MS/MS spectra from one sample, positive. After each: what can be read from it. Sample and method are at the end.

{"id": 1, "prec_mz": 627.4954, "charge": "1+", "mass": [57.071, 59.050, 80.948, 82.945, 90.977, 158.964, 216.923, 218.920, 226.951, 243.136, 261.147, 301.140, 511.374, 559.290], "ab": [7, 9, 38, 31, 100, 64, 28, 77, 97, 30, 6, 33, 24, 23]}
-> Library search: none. Formula: undetermined. Low-mass fragments fit 59.050 C3H7O+, 57.071 C4H9+. Eluted at 72.8 min.

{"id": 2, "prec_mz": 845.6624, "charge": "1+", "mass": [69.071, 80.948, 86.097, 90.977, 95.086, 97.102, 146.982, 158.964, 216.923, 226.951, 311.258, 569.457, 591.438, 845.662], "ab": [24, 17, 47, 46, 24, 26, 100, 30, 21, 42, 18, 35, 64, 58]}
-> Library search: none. Formula: undetermined. Low-mass fragments fit 97.102 C7H13+, 95.086 C7H11+, 86.097 C5H12N+, 69.071 C5H9+. Eluted at 73.1 min.

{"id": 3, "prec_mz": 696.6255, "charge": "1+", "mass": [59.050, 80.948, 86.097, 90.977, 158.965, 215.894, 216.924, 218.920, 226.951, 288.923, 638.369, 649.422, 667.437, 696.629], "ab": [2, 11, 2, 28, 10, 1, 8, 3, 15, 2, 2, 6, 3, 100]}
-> Reads as inorganic or metal-containing ion. Eluted at 73.4 min.

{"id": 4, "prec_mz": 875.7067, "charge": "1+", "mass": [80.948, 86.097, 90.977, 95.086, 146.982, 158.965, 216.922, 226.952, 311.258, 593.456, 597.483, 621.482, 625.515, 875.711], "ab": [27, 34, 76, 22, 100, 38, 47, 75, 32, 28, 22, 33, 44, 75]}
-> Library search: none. Formula: undetermined. Low-mass fragments fit 95.086 C7H11+, 86.097 C5H12N+. Eluted at 73.5 min.

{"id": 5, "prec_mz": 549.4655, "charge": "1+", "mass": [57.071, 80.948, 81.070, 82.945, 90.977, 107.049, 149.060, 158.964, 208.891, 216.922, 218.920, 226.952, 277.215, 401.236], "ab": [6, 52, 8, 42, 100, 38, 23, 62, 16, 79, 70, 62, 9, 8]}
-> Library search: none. Formula: undetermined. Low-mass fragments fit 107.049 C7H7O+, 81.070 C6H9+. Eluted at 74.0 min.

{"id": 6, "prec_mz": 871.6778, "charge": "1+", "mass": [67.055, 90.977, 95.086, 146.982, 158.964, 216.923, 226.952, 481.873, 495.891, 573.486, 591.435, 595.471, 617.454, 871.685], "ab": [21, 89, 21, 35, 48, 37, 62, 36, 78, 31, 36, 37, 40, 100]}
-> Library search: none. Formula: undetermined. Low-mass fragments fit 95.086 C7H11+, 67.055 C5H7+. Eluted at 74.4 min.

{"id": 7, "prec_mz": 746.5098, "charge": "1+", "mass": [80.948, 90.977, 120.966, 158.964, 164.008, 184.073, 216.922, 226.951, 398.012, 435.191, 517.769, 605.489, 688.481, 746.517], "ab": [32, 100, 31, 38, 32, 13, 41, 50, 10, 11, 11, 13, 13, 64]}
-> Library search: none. Formula: undetermined. Eluted at 74.6 min.

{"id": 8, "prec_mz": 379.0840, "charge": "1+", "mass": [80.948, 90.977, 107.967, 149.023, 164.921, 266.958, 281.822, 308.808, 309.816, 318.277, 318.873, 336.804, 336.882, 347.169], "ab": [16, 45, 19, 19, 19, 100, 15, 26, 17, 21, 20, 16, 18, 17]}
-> Reads as iron adduct ion (FeC9H27N2O8S+). Eluted at 74.6 min.

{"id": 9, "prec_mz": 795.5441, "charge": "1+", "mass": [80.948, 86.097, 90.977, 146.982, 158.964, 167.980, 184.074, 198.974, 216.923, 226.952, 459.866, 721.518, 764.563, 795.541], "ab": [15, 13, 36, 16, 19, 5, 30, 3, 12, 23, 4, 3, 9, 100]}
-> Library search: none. Formula: undetermined. Low-mass fragments fit 86.097 C5H12N+. Eluted at 74.6 min.

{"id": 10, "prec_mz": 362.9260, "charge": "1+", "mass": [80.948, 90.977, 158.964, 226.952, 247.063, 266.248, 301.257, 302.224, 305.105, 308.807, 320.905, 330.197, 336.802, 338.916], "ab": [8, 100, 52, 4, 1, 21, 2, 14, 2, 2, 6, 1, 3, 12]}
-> Reads as inorganic or metal-containing ion. Eluted at 74.7 min.

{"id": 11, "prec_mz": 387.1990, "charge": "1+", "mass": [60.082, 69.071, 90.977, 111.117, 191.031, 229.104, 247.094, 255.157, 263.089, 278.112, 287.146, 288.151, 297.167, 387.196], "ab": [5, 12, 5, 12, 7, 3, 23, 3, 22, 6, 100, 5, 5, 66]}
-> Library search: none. Formula: undetermined. Low-mass fragments fit 111.117 C8H15+, 69.071 C5H9+. Eluted at 74.8 min.

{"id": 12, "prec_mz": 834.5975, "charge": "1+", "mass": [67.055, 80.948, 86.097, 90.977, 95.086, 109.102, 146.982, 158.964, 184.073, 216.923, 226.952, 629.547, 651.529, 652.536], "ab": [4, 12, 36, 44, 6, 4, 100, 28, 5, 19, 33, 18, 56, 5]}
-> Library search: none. Formula: undetermined. Low-mass fragments fit 95.086 C7H11+, 86.097 C5H12N+. Eluted at 74.8 min.

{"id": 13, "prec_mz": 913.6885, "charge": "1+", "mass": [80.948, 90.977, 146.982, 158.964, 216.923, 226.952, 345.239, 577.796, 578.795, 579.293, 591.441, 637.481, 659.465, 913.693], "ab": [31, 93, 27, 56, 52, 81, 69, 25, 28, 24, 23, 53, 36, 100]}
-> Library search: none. Formula: undetermined. Eluted at 74.8 min.

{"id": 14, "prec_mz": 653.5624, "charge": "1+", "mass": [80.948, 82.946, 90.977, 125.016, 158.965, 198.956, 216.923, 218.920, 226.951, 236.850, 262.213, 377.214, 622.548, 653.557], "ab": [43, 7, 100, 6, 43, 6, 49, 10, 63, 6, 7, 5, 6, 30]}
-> Reads as inorganic or metal-containing ion. Eluted at 75.0 min.

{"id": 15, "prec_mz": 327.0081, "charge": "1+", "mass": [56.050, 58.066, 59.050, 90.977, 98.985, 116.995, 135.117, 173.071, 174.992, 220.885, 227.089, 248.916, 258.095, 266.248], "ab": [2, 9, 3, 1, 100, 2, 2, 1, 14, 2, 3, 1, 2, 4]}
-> Tentative composition C9H19Cl3O4P+. Class: Organic phosphoric acids and derivatives. Eluted at 75.1 min.
Ranked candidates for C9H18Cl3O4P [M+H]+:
  Tris(1-chloro-2-propyl)phosphate, CC(CCl)OP(=O)(OC(C)CCl)OC(C)CCl (30%)
  Tris(2-chloropropyl) phosphate, CC(Cl)COP(=O)(OCC(C)Cl)OCC(C)Cl (4%)
  something else (66%)

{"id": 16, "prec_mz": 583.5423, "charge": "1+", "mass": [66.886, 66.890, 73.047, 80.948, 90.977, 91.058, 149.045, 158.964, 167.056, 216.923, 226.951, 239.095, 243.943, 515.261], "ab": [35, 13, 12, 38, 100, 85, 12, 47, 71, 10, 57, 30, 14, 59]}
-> Reads as inorganic or metal-containing ion. A better scan would help confirm this. Eluted at 75.8 min.

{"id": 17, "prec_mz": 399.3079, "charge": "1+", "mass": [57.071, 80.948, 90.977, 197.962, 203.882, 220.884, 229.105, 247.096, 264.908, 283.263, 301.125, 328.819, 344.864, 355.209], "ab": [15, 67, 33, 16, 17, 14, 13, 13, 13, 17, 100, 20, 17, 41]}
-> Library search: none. Formula: undetermined. Eluted at 75.9 min.

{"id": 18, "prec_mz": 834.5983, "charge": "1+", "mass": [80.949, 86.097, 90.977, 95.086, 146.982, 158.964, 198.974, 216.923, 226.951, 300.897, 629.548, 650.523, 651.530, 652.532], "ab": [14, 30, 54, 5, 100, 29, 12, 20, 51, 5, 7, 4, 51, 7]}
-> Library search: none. Formula: undetermined. Low-mass fragments fit 95.086 C7H11+, 86.097 C5H12N+. Eluted at 76.1 min.

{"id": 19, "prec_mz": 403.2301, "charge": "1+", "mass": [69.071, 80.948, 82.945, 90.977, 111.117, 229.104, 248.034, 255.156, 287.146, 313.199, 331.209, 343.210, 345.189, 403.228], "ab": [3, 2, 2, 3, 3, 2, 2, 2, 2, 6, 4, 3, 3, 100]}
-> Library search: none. Formula: undetermined. Precursor loses C2H4O2 to 343.210. Low-mass fragments fit 111.117 C8H15+, 69.071 C5H9+. Eluted at 76.3 min.

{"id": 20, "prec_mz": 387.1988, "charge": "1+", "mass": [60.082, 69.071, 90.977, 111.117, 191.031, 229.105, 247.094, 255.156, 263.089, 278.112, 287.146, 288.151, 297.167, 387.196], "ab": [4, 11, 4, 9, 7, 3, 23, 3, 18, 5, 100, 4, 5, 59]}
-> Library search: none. Formula: undetermined. Low-mass fragments fit 111.117 C8H15+, 69.071 C5H9+. Eluted at 76.4 min.

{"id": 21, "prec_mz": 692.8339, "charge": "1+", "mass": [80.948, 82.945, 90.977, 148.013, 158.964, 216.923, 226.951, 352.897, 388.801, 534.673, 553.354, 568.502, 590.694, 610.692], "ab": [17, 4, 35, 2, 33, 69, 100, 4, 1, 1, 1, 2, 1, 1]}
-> Reads as inorganic or metal-containing ion. Eluted at 77.6 min.

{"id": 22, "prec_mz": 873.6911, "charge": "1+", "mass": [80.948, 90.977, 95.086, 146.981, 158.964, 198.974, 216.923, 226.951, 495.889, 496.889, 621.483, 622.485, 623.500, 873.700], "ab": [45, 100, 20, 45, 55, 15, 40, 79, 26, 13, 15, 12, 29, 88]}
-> Tentative composition C55H94NaO6+. Some main peaks are unassigned, so the spectrum may be mixed. Eluted at 78.1 min.

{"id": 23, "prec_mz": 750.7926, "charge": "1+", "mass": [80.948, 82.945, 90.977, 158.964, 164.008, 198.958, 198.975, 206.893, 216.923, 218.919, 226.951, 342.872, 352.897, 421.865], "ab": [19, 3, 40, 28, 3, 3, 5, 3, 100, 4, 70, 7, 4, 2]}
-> Reads as salt cluster ion (C9H9O18Cl2Na12+). Eluted at 78.8 min.

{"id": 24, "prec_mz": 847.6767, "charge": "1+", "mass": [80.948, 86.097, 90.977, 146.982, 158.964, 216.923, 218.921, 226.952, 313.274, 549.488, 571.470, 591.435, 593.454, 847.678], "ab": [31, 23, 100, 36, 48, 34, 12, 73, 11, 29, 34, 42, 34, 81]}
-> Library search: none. Formula: undetermined. Low-mass fragments fit 86.097 C5H12N+. Possible markers: 86.097 (leucine or isoleucine immonium). Eluted at 78.8 min.

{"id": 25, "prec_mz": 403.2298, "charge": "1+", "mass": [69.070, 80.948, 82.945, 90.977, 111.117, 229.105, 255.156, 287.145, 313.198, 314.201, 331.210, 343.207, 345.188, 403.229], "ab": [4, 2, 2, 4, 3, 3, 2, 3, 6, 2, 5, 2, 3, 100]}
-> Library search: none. Formula: undetermined. Low-mass fragments fit 111.117 C8H15+, 69.070 C5H9+. Eluted at 79.0 min.

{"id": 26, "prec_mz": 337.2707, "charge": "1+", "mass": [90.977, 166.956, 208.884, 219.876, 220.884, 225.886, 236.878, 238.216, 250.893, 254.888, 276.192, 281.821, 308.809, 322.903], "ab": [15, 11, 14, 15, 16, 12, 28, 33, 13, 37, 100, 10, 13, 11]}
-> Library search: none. Formula: undetermined. Eluted at 79.2 min.

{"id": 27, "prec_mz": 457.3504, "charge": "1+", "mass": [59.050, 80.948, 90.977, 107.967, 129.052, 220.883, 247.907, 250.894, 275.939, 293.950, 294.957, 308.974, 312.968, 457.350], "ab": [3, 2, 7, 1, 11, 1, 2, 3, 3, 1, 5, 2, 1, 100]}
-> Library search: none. Formula: undetermined. Low-mass fragments fit 59.050 C3H7O+. Eluted at 79.9 min.

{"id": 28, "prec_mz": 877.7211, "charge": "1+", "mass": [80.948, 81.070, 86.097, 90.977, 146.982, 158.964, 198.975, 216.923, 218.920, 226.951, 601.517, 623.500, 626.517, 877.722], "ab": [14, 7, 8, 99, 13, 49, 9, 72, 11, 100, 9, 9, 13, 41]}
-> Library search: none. Formula: undetermined. Low-mass fragments fit 86.097 C5H12N+, 81.070 C6H9+. Eluted at 79.9 min.

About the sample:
Organism or sample type: Vulcanidas insolatus
Mass spectrometer: Q Exactive
Preparation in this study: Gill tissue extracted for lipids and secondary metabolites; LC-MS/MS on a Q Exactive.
Run details: material: gill tissue
Project: Bathymodiolus comp
